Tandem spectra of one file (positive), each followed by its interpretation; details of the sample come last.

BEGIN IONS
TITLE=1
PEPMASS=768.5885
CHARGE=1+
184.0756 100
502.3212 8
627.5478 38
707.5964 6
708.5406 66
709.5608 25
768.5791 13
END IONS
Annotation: Ion formula probably C44H83NO7P+. Likely class: Glycerophospholipids. Elutes at 20.3 min.
Peaks:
  184.0756 C12H10NO+
  627.5478 C38H76O4P+
  708.5406 C42H77O6P+•

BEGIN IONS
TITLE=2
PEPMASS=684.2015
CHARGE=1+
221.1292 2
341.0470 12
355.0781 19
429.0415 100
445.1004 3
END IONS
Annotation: Likely siloxane background ion. A better scan would help confirm this. Elutes at 21.7 min.

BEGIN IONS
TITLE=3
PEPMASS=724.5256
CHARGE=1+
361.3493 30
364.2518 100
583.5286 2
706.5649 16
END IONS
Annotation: Composition C41H75NO7P+; not identified further. Likely class: Glycerophospholipids. A better scan would help confirm this. Elutes at 20.2 min.

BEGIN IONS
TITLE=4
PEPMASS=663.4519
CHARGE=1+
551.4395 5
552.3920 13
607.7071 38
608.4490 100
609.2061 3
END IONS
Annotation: Composition C42H64O4P+; not identified further. A better scan would help confirm this. Some main peaks are unassigned, so the spectrum may be mixed. Elutes at 21.2 min.

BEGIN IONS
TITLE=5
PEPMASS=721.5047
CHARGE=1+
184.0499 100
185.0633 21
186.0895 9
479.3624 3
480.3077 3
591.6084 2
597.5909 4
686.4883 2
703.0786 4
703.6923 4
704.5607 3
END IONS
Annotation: Ion formula probably C38H73O12+. A better scan would help confirm this. Some main peaks are unassigned, so the spectrum may be mixed. Elutes at 21.3 min.

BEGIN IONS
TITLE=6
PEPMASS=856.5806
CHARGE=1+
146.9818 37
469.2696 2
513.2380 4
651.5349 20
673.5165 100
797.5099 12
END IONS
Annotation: Tentatively the lipid PC 40:6 (C48H84NO8P, [M+Na]+). Elutes at 20.3 min.
Peaks:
  146.9818 C2H5NaO4P+
  513.2380 C27H39NaO6P+
  651.5349 C43H71O4+
  797.5099 C45H75NaO8P+

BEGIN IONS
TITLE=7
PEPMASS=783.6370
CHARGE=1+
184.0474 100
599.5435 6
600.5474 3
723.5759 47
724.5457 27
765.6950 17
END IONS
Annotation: Ion formula probably C45H88N2O6P+. A better scan would help confirm this. Elutes at 20.8 min.

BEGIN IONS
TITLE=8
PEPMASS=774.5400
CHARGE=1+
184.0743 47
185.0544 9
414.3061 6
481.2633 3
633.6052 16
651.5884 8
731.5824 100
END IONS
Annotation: Ion formula probably C45H77NO7P+. A better scan would help confirm this. Some main peaks are unassigned, so the spectrum may be mixed. Elutes at 22.0 min.

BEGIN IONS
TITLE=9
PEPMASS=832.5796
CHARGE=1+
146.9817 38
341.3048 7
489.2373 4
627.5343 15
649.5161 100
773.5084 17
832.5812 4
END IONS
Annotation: Tentatively the lipid PC 38:4 (C46H84NO8P, [M+Na]+). Elutes at 20.7 min.
Peaks:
  146.9817 C2H5NaO4P+
  341.3048 C21H41O3+
  489.2373 C25H39NaO6P+
  627.5343 C41H71O4+
  773.5084 C43H75NaO8P+
  832.5812 precursor

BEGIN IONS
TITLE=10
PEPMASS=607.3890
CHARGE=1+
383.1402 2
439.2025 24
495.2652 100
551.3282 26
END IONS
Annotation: Ion C38H56O4P+, likely [M+H]+ of C38H55O4P; structure open. Likely class: Organic phosphoric acids and derivatives. Elutes at 21.2 min.
Peaks:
  439.2025 C26H32O4P+
  495.2652 C30H40O4P+
  551.3282 C34H48O4P+
Possible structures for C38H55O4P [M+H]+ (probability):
  CC(C)(C)c1ccc(OP(=O)(Oc2ccc(C(C)(C)C)cc2C(C)(C)C)Oc2ccc(C(C)(C)C)cc2C(C)(C)C)cc1 (in silico) 0.16
  (2-tert-butylphenyl) bis(2,4-ditert-butylphenyl) phosphate, CC(C)(C)c1ccc(OP(=O)(Oc2ccccc2C(C)(C)C)Oc2ccc(C(C)(C)C)cc2C(C)(C)C)c(C(C)(C)C)c1 0.04
  not listed 0.80

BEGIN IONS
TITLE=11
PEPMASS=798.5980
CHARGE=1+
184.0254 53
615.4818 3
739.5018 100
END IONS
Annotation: Ion formula probably C45H85NO8P+. A better scan would help confirm this. Some main peaks are unassigned, so the spectrum may be mixed. Elutes at 20.6 min.

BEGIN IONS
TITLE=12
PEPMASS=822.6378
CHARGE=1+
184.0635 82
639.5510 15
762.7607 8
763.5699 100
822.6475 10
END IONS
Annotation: Ion formula probably C48H89NO7P+. A better scan would help confirm this. Elutes at 21.8 min.

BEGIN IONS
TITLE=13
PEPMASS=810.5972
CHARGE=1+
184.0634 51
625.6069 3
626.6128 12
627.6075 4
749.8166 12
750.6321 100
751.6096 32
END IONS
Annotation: Ion formula probably C46H85NO8P+. A better scan would help confirm this. Some main peaks are unassigned, so the spectrum may be mixed. Elutes at 20.9 min.

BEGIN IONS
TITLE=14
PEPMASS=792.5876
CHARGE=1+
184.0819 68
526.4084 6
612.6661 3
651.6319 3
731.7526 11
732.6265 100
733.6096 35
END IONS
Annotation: Ion formula probably C46H83NO7P+. Some main peaks are unassigned, so the spectrum may be mixed. Elutes at 20.0 min.

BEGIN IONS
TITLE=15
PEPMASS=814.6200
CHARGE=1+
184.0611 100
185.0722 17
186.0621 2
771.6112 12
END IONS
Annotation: Ion formula probably C46H87NO8P+. The selected precursor is its M+2 isotope peak. Elutes at 21.6 min.

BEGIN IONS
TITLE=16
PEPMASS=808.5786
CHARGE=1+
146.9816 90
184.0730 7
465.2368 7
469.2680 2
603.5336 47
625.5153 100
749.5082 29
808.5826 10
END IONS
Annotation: Ion formula probably C44H84NNaO8P+. Likely class: Glycerophospholipids. Elutes at 21.1 min.
Peaks:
  146.9816 C2H5NaO4P+
  465.2368 C23H39NaO6P+
  749.5082 C41H75NaO8P+
  808.5826 precursor

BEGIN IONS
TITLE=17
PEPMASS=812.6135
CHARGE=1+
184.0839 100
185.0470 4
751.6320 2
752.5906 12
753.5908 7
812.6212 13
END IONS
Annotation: Ion formula probably C46H87NO8P+. A better scan would help confirm this. Some main peaks are unassigned, so the spectrum may be mixed. Elutes at 21.1 min.

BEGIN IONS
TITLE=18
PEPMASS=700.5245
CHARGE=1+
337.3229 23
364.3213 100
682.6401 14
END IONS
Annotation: Ion formula probably C39H75NO7P+. Likely class: Glycerophospholipids. A better scan would help confirm this. Elutes at 20.6 min.
Peaks:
  364.3213 C23H42NO2+

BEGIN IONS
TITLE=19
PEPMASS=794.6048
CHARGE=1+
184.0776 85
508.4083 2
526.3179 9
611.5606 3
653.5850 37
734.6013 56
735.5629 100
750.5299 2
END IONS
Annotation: Ion formula probably C46H85NO7P+. A better scan would help confirm this. Elutes at 21.7 min.

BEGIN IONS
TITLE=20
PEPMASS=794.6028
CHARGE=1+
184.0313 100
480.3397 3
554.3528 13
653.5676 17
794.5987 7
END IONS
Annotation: Ion formula probably C46H85NO7P+. Elutes at 21.1 min.

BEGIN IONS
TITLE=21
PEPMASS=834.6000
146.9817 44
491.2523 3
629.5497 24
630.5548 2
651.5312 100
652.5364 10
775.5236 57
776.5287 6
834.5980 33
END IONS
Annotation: Ion formula probably C46H86NNaO8P+. Likely class: Glycerophospholipids. Elutes at 21.4 min.
Peaks:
  146.9817 C2H5NaO4P+
  775.5236 C43H77NaO8P+
  834.5980 precursor

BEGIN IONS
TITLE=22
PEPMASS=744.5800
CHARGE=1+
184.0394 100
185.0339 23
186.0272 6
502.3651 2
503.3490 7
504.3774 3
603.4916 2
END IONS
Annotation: Tentatively the lipid PC O-34:3 (C42H80NO7P, [M+H]+). The selected precursor is its M+2 isotope peak. Elutes at 20.0 min.

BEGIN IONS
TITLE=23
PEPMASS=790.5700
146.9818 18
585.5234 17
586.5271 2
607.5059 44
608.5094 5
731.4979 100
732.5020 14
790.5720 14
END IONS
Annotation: Ion C44H82NNaO7P+, likely [M+Na]+ of C44H82NO7P; structure open. Likely class: Glycerophospholipids. Elutes at 20.0 min.
Peaks:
  146.9818 C2H5NaO4P+
  731.4979 C41H73NaO7P+
  790.5720 precursor

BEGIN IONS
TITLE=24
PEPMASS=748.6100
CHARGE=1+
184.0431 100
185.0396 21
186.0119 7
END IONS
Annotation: Ion formula probably C42H85NO7P+. The selected precursor is its M+2 isotope peak. Elutes at 21.6 min.

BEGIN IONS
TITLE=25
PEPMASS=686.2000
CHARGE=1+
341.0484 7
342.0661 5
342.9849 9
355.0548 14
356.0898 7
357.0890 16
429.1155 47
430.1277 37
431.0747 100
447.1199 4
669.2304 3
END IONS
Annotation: Likely siloxane background ion. A better scan would help confirm this. Elutes at 21.7 min.

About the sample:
Sample origin: Homo sapiens
Acquired on: LTQ Velos ETD
Material: blood plasma
Method: LC-MS/MS lipidomics, positive mode
Study: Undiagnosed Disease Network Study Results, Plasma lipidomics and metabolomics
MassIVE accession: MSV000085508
